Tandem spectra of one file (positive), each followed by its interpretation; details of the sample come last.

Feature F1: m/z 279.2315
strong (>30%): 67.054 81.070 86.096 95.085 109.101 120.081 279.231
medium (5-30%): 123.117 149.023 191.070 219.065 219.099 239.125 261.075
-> Fragments with one fitting formula: 123.117 C9H15+, 109.101 C8H13+, 95.085 C7H11+, 86.096 C5H12N+, 81.070 C6H9+, 67.054 C5H7+. Commonly read as 86.096 (leucine or isoleucine immonium), though other structures fit. RT 167 s.

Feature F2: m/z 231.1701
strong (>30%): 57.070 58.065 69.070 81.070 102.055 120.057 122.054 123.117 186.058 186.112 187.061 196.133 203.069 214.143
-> Ion C11H23N2O3+, likely [M+NH4]+ of C11H19NO3; structure open. (p = 0.72). RT 167 s.
Assigned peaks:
- 57.070 = C4H9+
- 58.065 = C3H8N+
- 69.070 = C5H9+
- 81.070 = C6H9+
- 102.055 = C4H8NO2+
- 120.057 = C8H8O+•
- 123.117 = C9H15+
- 186.112 = C9H16NO3+ loss of C2H7N
- 196.133 = C11H18NO2+ loss of H2O + NH3
- 214.143 = C11H20NO3+ loss of NH3

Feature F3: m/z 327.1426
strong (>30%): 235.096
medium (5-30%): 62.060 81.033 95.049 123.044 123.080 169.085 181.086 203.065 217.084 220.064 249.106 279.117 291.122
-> Ion C16H23O7+, likely [M+H]+ of C16H22O7; structure open. A better scan would help confirm this. (p = 0.87). RT 169 s.
Assigned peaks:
- 81.033 = C5H5O+
- 95.049 = C6H7O+
- 123.044 = C7H7O2+
- 123.080 = C8H11O+
- 169.085 = C9H13O3+
- 181.086 = C10H13O3+
- 235.096 = C13H15O4+ loss of C3H8O3
- 291.122 = C16H19O5+ loss of 2 H2O

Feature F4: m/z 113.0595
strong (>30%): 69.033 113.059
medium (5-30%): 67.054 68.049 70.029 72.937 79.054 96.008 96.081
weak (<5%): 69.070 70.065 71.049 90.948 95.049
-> [M+H-H2O]+ of C6H10O3; best candidate, uncertain: (Hydroxyethyl)methacrylate, C=C(C)C(=O)OCCO. (p = 0.65). RT 169 s.
Assigned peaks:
- 67.054 = C5H7+ loss of CH2O2
- 69.033 = C4H5O+ loss of C2H4O
- 69.070 = C5H9+ loss of CO2
- 71.049 = C4H7O+ loss of C2H2O
- 95.049 = C6H7O+ loss of H2O
- 113.059 = C6H9O2+ precursor
Structure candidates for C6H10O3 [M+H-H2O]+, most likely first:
- (Hydroxyethyl)methacrylate, C=C(C)C(=O)OCCO: 65%
- something else: 35%

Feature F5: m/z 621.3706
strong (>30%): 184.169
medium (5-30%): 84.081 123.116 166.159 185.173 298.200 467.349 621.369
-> Fragments with one fitting formula: 166.159 C11H20N+, 123.116 C9H15+, 84.081 C5H10N+. Commonly read as 84.081 (lysine or pipecolate immonium), though other structures fit. RT 169 s.

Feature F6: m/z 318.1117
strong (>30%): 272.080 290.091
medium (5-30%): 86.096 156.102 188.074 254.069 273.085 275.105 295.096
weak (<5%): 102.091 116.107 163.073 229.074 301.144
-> Probably not a sample metabolite as such: iron adduct ion, FeC13H26O5+. (p = 0.54). RT 169 s.

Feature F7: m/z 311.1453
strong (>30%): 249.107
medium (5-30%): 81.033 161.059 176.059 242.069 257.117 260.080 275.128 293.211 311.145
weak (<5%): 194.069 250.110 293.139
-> Tentative composition C14H24NaO6+. This ion alone may not settle the call. Much of the strong signal is not assigned to this ion. RT 170 s.

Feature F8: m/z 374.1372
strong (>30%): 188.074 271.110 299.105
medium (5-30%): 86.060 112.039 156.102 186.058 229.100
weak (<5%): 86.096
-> Ion C15H24N3O6S+, likely [M+H]+ of C15H23N3O6S; structure open. Class: Carboxylic acids and derivatives. (p = 0.83). RT 170 s.
Assigned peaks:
- 86.060 = C4H8NO+
- 86.096 = C5H12N+
- 112.039 = C5H6NO2+
- 156.102 = C8H14NO2+
- 186.058 = C8H12NO2S+
- 188.074 = C8H14NO2S+
- 229.100 = C10H17N2O2S+
- 271.110 = C12H19N2O3S+
- 299.105 = C13H19N2O4S+ loss of C2H5NO2

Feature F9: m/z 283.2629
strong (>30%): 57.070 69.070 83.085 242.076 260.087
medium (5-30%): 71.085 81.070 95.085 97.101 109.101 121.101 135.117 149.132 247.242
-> The ion is C18H35O2+. (p = 1.00). RT 171 s.
Assigned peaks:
- 57.070 = C4H9+
- 69.070 = C5H9+
- 71.085 = C5H11+
- 81.070 = C6H9+
- 83.085 = C6H11+
- 95.085 = C7H11+
- 97.101 = C7H13+
- 109.101 = C8H13+
- 121.101 = C9H13+
- 135.117 = C10H15+
- 149.132 = C11H17+
- 247.242 = C18H31+ loss of 2 H2O

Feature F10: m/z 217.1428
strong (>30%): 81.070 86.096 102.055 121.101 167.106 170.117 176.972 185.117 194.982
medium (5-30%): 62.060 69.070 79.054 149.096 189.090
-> Losses from the precursor: CH4O to 185.117. Fragments with one fitting formula: 170.117 C9H16NO2+, 86.096 C5H12N+, 81.070 C6H9+, 69.070 C5H9+. Commonly read as 86.096 (leucine or isoleucine immonium), though other structures fit. RT 172 s.

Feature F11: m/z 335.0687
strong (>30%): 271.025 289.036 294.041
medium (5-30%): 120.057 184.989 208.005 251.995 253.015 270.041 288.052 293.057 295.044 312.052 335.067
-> Probably not a sample metabolite as such: iron adduct ion, FeC14H19N2O4+. (p = 0.66). RT 173 s.

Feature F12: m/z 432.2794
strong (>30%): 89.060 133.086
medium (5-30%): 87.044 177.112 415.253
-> Likely Nonaethylene glycol, OCCOCCOCCOCCOCCOCCOCCOCCOCCO (C18H38O10, [M+NH4]+). Class: Organooxygen compounds. (p = 0.88). RT 173 s.
Assigned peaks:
- 87.044 = C4H7O2+
- 89.060 = C4H9O2+ from *CCOCCO
- 133.086 = C6H13O3+ from *CCOCCOCCO
- 177.112 = C8H17O4+ from *CCOCCOCCOCCO
- 415.253 = C18H39O10+ loss of NH3
Structure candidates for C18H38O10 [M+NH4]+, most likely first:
- Nonaethylene glycol, OCCOCCOCCOCCOCCOCCOCCOCCOCCO: 88%
- something else: 12%

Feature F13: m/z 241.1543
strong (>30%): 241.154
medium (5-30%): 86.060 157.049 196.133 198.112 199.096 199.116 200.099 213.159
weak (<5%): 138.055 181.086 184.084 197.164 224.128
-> Tentative composition C12H21N2O3+. (p = 0.77). RT 174 s.
Assigned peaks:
- 86.060 = C4H8NO+
- 138.055 = C7H8NO2+
- 181.086 = C10H13O3+ loss of C2H8N2
- 184.084 = C8H12N2O3+•
- 196.133 = C11H18NO2+ loss of CH3NO
- 197.164 = C11H21N2O+ loss of CO2
- 198.112 = C10H16NO3+ loss of C2H5N
- 213.159 = C11H21N2O2+ loss of CO
- 224.128 = C12H18NO3+ loss of NH3
- 241.154 = C12H21N2O3+ precursor

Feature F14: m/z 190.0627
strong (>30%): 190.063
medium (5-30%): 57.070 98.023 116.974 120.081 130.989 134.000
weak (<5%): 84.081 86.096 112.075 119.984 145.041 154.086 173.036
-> Ion C8H13ClNO2+, likely [M+H]+ of C8H12ClNO2; structure open. (p = 0.86). RT 174 s.
Assigned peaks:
- 57.070 = C4H9+
- 84.081 = C5H10N+
- 86.096 = C5H12N+
- 98.023 = C4H4NO2+ loss of C4H9Cl
- 112.075 = C6H10NO+ loss of C2H3ClO
- 116.974 = C4H2ClO2+ loss of C4H11N
- 119.984 = C3H3ClNO2+ loss of C5H10
- 120.081 = C8H10N+ loss of H3ClO2
- 130.989 = C5H4ClO2+ loss of C3H9N
- 134.000 = C4H5ClNO2+ loss of C4H8
- 145.041 = C7H10ClO+ loss of CH3NO
- 154.086 = C8H12NO2+ loss of HCl
- 173.036 = C8H10ClO2+ loss of NH3
- 190.063 = C8H13ClNO2+ precursor

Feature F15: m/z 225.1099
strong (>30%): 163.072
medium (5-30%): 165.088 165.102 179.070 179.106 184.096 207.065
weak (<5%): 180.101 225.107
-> Tentative composition C10H18NaO4+. This spectrum alone may not be enough to confirm it. (p = 0.66). RT 175 s.
Assigned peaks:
- 163.072 = C8H12NaO2+ loss of C2H6O2
- 165.088 = C8H14NaO2+ loss of C2H4O2
- 225.107 = C10H18NaO4+ precursor

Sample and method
Organism or sample type: Alternaria
Acquired on: Q Exactive
Study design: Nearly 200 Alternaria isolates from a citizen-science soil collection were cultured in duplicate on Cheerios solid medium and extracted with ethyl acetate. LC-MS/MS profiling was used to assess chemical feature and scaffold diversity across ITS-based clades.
Extract: ethyl acetate
Method: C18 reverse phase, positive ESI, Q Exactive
Material: fungal culture extract
Time: 3 weeks
Data set: Chemical and Genetic Fungal Diversity
